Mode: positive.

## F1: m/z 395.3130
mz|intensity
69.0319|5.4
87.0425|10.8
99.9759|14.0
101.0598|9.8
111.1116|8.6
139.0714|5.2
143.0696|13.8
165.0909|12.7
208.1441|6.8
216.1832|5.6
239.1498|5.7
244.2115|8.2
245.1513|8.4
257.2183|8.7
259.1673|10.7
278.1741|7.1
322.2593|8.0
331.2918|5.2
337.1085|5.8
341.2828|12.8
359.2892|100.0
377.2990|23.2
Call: Precursor loses H2O to 377.2990. By mass alone: 165.0909 C10H13O2+, 143.0696 C7H11O3+, 101.0598 C5H9O2+. No confident formula. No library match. Elutes at 2.7 min.

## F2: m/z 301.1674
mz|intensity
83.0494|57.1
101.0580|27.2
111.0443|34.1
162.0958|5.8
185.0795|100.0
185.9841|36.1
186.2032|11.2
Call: By mass alone: 111.0443 C6H7O2+, 83.0494 C5H7O+. No confident formula. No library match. Elutes at 2.5 min.

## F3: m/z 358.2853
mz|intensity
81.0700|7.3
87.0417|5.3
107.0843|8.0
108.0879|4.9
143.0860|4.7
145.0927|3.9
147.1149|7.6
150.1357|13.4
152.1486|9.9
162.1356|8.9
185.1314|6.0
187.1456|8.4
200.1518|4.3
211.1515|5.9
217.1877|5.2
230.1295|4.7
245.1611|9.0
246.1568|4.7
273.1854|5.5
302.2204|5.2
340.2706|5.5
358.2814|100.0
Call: Precursor loses H2O to 340.2706. By mass alone: 81.0700 C6H9+. No confident formula. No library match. Elutes at 2.6 min.

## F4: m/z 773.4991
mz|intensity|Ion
87.0437|5.1|C4H7O2+
398.2408|100.0|C21H33N3NaO3+
399.2451|12.3|
712.7991|4.5|
773.4897|20.6|C42H66N6NaO6+ precursor
Call: Ion formula probably C42H66N6NaO6+. Elutes at 2.5 min.

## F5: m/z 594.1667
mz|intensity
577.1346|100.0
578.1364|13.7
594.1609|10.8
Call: Ion formula probably C30H28NO12+. Elutes at 2.7 min.

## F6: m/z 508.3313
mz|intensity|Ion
73.0656|57.1|C4H9O+
89.0593|5.7|
135.0797|23.3|C9H11O+
135.1168|7.6|C10H15+
136.0841|7.2|
149.0557|8.6|
149.0953|9.2|C10H13O+
161.1006|5.4|
173.0969|16.7|
209.1178|100.0|
231.1383|4.6|C15H19O2+
249.1510|13.0|C18H19N+•
251.1643|76.0|C15H23O3+
267.1141|13.3|
281.1737|14.2|C16H25O4+
283.1720|5.5|
321.1671|4.4|
426.0709|5.0|
Call: Ion C28H46NO7+, likely [M+NH4]+ of C28H42O7; structure open. This scan alone may not settle the call. Elutes at 2.8 min.

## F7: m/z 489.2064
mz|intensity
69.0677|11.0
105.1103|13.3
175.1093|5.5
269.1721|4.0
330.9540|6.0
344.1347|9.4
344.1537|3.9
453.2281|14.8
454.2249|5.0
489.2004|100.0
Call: Ion formula probably C25H35ClNaO6+. This ion alone may not settle the call. Elutes at 2.8 min.

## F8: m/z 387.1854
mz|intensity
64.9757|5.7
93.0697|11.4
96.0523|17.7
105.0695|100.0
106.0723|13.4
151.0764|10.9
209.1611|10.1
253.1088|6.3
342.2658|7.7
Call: By mass alone: 105.0695 C8H9+, 93.0697 C7H9+. Tentative formulas, best first: C23H23N4O2+, score 0.09. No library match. Elutes at 2.4 min.

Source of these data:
Acquired on: 6560 Q-TOF LC/MS
Preparation in this study: Lipid extraction of zebrafish liver; LC-MS/MS on an Agilent 6560 ion mobility Q-TOF, MS2 acquisition of pooled QC samples.
Study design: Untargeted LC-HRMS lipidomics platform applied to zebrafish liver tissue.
Run type: pooled QC
Data set: Lipidomics of zebrafish liver tissues
